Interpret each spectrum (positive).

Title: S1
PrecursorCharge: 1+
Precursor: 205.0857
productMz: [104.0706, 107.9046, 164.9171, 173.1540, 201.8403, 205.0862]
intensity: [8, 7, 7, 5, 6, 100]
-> Tentative composition C12H13O3+. This scan alone may not settle the call. RT = 1026 s

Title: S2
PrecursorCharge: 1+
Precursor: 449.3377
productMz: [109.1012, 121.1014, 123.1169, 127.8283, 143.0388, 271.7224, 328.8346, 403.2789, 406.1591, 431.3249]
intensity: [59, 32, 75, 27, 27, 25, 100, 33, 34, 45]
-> Tentative composition C26H45N2O4+. This scan alone may not settle the call. RT = 1192 s

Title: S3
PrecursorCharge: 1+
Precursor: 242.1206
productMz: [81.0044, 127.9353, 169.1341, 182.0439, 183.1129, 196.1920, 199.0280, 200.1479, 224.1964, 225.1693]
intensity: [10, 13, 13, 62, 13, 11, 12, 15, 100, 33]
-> Fragments with one fitting formula: 169.1341 C9H17N2O+. No confident formula. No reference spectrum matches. RT = 1081 s

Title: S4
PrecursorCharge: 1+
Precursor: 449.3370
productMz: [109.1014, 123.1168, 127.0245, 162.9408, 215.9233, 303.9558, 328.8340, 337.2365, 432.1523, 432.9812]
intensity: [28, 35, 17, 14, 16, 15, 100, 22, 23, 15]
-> Fragments with one fitting formula: 123.1168 C9H15+, 109.1014 C8H13+. No confident formula. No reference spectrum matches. RT = 1005 s

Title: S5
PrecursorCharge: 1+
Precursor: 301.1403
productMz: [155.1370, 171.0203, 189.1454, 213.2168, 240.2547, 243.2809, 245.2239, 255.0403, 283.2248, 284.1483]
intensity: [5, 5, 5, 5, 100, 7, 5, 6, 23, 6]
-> Composition C16H22NaO4+; not identified further. Another ion of the same compound would help confirm this. RT = 990 s

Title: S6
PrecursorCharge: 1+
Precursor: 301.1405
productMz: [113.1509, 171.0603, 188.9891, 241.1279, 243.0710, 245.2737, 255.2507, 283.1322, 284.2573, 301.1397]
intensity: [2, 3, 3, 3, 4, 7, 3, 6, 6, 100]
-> Composition C16H22NaO4+; not identified further. Another ion of the same compound would help confirm this. RT = 1137 s

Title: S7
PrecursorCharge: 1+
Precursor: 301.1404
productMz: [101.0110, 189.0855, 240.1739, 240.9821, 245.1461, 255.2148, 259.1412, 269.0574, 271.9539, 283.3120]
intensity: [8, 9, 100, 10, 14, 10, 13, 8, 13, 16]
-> Composition C16H22NaO4+; not identified further. Another ion of the same compound would help confirm this. RT = 1044 s

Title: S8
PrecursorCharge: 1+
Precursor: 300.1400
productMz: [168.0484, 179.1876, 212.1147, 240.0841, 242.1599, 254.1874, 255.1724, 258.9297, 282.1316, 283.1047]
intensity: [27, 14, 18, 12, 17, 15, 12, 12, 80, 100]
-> Candidate ion formulas, none certain: C12H23NNaO6+ (36% of fragment height). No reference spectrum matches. RT = 1067 s

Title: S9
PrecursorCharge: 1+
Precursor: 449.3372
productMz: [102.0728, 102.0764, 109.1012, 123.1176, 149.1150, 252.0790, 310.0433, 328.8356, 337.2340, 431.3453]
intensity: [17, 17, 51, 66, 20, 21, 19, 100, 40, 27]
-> Tentative composition C26H45N2O4+. This scan alone may not settle the call. RT = 1110 s

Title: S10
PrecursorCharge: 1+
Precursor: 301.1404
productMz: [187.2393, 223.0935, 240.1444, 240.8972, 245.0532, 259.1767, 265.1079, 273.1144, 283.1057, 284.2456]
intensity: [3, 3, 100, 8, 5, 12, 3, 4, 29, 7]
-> Composition C16H22NaO4+; not identified further. Another ion of the same compound would help confirm this. RT = 1199 s

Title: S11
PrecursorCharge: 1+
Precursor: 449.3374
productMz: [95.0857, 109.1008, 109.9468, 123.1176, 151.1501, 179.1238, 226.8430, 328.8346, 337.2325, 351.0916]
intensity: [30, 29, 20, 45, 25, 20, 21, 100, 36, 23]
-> Tentative composition C26H45N2O4+. This scan alone may not settle the call. RT = 1123 s

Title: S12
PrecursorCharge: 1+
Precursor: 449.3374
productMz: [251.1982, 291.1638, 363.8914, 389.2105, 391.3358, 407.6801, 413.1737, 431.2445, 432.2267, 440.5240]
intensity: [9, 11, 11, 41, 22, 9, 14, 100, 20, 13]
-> Tentative composition C26H45N2O4+. This scan alone may not settle the call. Some main peaks are unassigned, so the spectrum may be mixed. RT = 1124 s

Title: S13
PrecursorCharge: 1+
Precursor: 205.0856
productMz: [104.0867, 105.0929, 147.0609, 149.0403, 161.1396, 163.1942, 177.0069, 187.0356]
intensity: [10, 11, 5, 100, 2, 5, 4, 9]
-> Tentative composition C12H13O3+. This scan alone may not settle the call. Some main peaks are unassigned, so the spectrum may be mixed. RT = 1009 s

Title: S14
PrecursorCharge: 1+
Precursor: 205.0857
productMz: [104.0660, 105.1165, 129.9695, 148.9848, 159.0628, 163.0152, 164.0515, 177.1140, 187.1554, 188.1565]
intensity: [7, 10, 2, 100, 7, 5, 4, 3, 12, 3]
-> Tentative composition C12H13O3+. This scan alone may not settle the call. Some main peaks are unassigned, so the spectrum may be mixed. RT = 1137 s

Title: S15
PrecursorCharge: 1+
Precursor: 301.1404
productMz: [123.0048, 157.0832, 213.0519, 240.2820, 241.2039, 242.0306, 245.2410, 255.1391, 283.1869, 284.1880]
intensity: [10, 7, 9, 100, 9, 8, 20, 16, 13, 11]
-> Composition C16H22NaO4+; not identified further. Another ion of the same compound would help confirm this. RT = 1151 s

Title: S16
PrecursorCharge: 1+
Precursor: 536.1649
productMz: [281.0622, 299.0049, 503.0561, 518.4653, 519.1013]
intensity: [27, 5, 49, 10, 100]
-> Reads as siloxane background ion. This scan alone may not settle the call. RT = 1106 s

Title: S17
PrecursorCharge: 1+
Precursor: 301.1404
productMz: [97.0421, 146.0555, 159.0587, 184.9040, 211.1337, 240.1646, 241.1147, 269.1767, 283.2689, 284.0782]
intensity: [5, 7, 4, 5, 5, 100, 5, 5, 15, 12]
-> Composition C16H22NaO4+; not identified further. Another ion of the same compound would help confirm this. RT = 1026 s

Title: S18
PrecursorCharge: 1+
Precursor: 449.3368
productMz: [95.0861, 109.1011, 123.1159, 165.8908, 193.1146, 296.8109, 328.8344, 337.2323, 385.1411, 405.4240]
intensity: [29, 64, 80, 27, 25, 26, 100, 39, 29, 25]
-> Tentative composition C26H45N2O4+. This scan alone may not settle the call. RT = 1175 s

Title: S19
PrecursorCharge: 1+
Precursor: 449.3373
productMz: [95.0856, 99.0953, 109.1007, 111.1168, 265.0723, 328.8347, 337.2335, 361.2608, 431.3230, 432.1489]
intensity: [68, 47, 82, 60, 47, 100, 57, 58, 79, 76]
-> Tentative composition C26H45N2O4+. This scan alone may not settle the call. RT = 1210 s

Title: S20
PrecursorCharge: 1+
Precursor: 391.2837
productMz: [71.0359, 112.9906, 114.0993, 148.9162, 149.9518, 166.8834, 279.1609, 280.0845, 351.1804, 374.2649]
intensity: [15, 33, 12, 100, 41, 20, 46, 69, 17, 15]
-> Tentative composition C24H39O4+. This scan alone may not settle the call. Some main peaks are unassigned, so the spectrum may be mixed. RT = 1219 s

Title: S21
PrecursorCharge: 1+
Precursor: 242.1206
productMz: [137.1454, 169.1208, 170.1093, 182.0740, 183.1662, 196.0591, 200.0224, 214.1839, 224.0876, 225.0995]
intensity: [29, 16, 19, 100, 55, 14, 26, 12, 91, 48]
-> Tentative composition C12H20NO2S+. Some main peaks are unassigned, so the spectrum may be mixed. RT = 1054 s

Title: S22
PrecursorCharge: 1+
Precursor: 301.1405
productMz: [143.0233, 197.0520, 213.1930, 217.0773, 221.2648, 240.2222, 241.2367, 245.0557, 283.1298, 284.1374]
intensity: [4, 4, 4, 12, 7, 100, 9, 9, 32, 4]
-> Composition C16H22NaO4+; not identified further. Another ion of the same compound would help confirm this. RT = 1017 s

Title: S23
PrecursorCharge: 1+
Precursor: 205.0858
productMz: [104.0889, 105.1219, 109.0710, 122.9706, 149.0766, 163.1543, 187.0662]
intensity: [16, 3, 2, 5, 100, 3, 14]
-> Tentative composition C12H13O3+. This scan alone may not settle the call. Some main peaks are unassigned, so the spectrum may be mixed. RT = 1036 s

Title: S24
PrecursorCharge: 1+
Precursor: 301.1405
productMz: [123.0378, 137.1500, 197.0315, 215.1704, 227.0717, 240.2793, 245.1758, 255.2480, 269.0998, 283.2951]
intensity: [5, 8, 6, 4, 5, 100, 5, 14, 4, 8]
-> Composition C16H22NaO4+; not identified further. Another ion of the same compound would help confirm this. RT = 1101 s

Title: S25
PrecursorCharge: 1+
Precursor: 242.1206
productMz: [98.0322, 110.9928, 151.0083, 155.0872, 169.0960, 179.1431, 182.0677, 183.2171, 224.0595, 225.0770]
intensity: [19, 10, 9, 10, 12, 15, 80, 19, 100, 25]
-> Tentative composition C12H20NO2S+. This scan alone may not settle the call. Some main peaks are unassigned, so the spectrum may be mixed. RT = 1141 s

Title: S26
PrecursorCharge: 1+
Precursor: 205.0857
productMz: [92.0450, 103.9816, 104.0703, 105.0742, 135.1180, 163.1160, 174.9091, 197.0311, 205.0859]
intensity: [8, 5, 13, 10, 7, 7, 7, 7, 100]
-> Tentative composition C12H13O3+. This scan alone may not settle the call. RT = 1088 s

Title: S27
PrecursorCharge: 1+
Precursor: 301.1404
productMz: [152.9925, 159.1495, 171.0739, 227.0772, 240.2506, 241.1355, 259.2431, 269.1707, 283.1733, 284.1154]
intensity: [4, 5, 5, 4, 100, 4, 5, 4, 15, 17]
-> Tentative composition C16H22NaO4+. This scan alone may not settle the call. RT = 1084 s

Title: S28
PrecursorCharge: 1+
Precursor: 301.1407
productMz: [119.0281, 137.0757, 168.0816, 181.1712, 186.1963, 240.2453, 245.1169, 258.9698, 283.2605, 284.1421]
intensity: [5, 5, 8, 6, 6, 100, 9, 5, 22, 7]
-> Composition C16H22NaO4+; not identified further. Another ion of the same compound would help confirm this. RT = 968 s

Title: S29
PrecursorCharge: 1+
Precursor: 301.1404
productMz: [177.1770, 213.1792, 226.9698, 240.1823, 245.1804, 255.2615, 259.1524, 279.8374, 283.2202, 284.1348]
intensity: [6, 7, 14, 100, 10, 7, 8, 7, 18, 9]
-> Tentative composition C16H22NaO4+. Another ion of the same compound would help confirm this. RT = 1159 s

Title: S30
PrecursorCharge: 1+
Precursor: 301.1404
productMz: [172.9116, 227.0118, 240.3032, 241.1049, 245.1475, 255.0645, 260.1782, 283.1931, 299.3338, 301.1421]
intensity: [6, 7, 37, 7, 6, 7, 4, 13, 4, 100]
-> Tentative composition C16H22NaO4+. Another ion of the same compound would help confirm this. RT = 1182 s

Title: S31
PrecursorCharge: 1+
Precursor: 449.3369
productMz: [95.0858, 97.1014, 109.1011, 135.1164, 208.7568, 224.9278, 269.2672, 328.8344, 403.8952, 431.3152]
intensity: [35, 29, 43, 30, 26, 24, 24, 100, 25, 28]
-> Fragments with one fitting formula: 135.1164 C10H15+, 109.1011 C8H13+, 97.1014 C7H13+, 95.0858 C7H11+. No confident formula. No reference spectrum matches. RT = 1144 s

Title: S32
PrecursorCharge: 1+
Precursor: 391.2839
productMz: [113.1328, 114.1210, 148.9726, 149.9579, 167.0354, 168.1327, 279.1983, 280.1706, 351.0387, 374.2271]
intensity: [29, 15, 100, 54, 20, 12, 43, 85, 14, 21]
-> Tentative composition C24H39O4+. Some main peaks are unassigned, so the spectrum may be mixed. RT = 1023 s

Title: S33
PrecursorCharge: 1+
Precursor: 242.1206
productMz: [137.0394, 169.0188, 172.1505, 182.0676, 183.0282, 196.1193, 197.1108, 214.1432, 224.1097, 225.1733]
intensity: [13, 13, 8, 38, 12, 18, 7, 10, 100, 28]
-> Likely formula C12H19NO2S ([M+H]+, ion C12H20NO2S+). RT = 1134 s

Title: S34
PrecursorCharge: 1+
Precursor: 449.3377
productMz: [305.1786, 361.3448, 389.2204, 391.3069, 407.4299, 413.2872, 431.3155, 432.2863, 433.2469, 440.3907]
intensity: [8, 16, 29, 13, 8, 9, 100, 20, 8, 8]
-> Tentative composition C26H45N2O4+. This scan alone may not settle the call. Some main peaks are unassigned, so the spectrum may be mixed. RT = 1194 s

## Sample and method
Acquired on: LTQ Velos ETD
Sample: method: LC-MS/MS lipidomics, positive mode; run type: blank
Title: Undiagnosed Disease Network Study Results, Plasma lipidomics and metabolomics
